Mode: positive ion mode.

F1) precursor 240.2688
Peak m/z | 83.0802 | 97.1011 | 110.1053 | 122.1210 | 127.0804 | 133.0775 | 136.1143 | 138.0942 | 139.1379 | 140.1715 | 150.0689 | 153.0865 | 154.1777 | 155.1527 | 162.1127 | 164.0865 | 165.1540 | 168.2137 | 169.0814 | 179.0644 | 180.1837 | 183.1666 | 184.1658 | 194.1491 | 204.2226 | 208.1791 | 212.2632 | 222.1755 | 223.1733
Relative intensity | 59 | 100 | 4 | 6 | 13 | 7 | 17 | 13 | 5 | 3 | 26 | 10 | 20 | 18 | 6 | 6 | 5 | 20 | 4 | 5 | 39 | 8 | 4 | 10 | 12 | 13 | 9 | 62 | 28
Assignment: Tentative composition C16H34N+. Some main peaks are unassigned, so the spectrum may be mixed. Eluted at 1459 s.

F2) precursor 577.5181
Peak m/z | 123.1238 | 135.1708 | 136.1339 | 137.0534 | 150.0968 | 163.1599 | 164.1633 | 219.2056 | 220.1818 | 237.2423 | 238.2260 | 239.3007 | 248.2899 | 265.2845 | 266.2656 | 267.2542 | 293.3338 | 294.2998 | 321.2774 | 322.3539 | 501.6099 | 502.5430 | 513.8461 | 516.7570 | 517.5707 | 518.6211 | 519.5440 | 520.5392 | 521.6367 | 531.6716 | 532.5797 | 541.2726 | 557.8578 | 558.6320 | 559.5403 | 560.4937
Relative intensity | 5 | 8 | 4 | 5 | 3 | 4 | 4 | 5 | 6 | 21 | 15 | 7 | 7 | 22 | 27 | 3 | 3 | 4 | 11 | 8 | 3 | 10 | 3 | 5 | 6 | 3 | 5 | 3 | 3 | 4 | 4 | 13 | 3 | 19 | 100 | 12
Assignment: Tentative composition C37H69O4+. This scan alone may not settle the call. Eluted at 1468 s.

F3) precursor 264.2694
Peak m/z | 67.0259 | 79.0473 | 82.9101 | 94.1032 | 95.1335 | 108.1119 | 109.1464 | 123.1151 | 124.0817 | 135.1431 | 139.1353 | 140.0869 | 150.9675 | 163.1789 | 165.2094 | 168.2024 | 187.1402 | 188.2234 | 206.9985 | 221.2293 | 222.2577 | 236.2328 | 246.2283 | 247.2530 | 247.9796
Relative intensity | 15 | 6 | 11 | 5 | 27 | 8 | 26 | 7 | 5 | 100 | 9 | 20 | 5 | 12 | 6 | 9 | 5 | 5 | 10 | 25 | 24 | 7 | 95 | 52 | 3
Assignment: Tentative composition C18H34N+. Another ion of the same compound would help confirm this. Some main peaks are unassigned, so the spectrum may be mixed. Eluted at 1478 s.

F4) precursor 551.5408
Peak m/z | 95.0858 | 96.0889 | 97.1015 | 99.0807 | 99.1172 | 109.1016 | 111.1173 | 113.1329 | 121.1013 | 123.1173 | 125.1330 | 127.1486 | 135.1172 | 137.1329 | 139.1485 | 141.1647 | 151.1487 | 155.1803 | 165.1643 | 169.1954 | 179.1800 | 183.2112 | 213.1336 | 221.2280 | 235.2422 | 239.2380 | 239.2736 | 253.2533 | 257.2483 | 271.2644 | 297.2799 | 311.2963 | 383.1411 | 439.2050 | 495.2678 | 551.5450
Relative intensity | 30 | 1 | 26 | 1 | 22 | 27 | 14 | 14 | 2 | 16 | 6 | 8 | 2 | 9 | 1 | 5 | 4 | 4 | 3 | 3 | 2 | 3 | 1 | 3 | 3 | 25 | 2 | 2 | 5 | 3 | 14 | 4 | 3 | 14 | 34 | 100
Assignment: Tentative composition C36H71O3+. Another ion of the same compound would help confirm this. Eluted at 1480 s.

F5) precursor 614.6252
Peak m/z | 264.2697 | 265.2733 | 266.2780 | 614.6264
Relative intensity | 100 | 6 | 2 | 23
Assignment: Ion C42H80NO+, likely [M+H-2H2O]+ of C42H83NO3; structure open. Eluted at 1480 s.

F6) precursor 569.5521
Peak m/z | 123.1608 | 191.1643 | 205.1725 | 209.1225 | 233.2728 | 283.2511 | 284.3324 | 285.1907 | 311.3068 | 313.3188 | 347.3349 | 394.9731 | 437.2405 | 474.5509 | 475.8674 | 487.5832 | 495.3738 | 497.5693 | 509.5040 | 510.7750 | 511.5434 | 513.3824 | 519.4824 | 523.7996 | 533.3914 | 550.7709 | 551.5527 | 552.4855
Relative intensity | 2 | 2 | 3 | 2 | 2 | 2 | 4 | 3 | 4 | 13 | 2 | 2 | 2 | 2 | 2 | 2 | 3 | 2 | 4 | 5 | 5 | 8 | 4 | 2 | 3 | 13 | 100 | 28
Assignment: Tentative composition C36H73O4+. This scan alone may not settle the call. Some main peaks are unassigned, so the spectrum may be mixed. Eluted at 1481 s.

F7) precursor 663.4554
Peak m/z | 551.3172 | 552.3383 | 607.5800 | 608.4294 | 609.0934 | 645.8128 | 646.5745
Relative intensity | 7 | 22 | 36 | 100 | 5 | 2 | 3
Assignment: Ion formula C42H64O4P+; adduct and structure open. This scan alone may not settle the call. Eluted at 1482 s.

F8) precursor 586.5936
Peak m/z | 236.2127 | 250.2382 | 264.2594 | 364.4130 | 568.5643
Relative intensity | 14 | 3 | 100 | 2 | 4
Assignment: Tentative composition C40H76NO+. This scan alone may not settle the call. Some main peaks are unassigned, so the spectrum may be mixed. Eluted at 1483 s.

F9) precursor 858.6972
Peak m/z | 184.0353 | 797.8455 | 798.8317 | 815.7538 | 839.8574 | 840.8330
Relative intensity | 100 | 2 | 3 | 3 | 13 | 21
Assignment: Tentative composition C49H97NO8P+. This scan alone may not settle the call. Eluted at 1489 s.

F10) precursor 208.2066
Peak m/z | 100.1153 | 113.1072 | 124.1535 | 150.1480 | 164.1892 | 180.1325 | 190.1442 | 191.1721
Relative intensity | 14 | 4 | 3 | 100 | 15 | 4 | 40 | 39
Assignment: Tentative composition C14H26N+. Some main peaks are unassigned, so the spectrum may be mixed. Eluted at 1490 s.

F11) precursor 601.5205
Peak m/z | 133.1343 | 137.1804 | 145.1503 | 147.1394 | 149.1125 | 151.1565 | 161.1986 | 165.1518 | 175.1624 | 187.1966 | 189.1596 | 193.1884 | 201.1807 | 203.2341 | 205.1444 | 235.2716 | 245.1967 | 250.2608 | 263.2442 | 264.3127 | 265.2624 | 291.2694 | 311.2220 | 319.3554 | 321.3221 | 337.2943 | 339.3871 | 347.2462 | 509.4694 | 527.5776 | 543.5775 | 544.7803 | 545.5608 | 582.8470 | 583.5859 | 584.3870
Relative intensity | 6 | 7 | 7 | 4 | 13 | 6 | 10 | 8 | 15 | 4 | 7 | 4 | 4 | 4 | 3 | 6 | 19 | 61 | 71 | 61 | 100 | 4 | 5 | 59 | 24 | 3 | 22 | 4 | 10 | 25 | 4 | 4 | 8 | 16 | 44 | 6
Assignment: Tentative composition C39H69O4+. This scan alone may not settle the call. Some main peaks are unassigned, so the spectrum may be mixed. Eluted at 1510 s.

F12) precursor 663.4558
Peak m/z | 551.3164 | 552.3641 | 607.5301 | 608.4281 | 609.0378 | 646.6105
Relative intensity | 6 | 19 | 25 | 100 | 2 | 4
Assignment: Ion formula C42H64O4P+; adduct and structure open. This scan alone may not settle the call. Eluted at 1513 s.

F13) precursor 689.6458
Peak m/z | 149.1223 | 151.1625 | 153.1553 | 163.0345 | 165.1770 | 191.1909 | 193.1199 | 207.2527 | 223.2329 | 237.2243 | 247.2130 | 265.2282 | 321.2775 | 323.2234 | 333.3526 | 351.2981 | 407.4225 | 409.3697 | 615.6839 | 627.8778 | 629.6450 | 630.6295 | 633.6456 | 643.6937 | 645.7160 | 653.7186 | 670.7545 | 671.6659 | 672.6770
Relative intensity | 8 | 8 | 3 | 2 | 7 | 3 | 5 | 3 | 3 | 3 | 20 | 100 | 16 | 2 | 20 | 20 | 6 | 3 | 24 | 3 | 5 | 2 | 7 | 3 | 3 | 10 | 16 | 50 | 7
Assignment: Tentative composition C45H85O4+. Some main peaks are unassigned, so the spectrum may be mixed. Eluted at 1519 s.

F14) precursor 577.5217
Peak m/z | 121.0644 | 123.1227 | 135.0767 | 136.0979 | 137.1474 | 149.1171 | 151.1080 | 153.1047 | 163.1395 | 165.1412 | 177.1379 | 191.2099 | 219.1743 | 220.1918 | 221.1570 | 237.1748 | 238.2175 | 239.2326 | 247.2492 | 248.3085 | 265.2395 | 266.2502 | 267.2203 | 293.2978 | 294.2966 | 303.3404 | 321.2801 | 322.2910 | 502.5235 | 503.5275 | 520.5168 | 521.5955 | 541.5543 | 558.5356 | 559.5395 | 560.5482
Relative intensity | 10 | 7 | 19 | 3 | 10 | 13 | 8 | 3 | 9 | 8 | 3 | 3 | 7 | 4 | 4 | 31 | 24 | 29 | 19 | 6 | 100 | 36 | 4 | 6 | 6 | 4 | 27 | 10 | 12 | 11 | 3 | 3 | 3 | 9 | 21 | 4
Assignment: Ion formula C37H69O4+; adduct and structure open. This scan alone may not settle the call. Some main peaks are unassigned, so the spectrum may be mixed. Eluted at 1522 s.

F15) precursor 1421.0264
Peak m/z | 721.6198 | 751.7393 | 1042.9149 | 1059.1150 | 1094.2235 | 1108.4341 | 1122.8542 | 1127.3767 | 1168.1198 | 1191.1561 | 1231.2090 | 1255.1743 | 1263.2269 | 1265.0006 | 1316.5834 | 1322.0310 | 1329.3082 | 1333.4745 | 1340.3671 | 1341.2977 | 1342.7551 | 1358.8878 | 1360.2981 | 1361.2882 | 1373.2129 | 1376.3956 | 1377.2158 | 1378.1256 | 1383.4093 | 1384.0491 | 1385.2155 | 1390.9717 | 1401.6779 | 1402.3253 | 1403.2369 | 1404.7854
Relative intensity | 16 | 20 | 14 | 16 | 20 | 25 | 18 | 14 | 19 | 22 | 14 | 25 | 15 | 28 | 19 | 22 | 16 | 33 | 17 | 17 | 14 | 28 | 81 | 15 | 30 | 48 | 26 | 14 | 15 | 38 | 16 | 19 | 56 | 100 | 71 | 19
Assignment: Tentative composition C77H148NO17P2+. This scan alone may not settle the call. Some main peaks are unassigned, so the spectrum may be mixed. Eluted at 1523 s.

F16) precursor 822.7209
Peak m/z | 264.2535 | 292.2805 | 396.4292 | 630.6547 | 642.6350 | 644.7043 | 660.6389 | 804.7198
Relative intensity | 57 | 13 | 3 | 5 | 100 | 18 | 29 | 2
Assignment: Ion formula C50H96NO7+; adduct and structure open. This scan alone may not settle the call. Eluted at 1523 s.

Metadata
Source: Homo sapiens
MS platform: LTQ Orbitrap Velos
Sample: time: 24 h; strain: HEK293T-ACE2; treatment: mock infection; material: cells
Dataset: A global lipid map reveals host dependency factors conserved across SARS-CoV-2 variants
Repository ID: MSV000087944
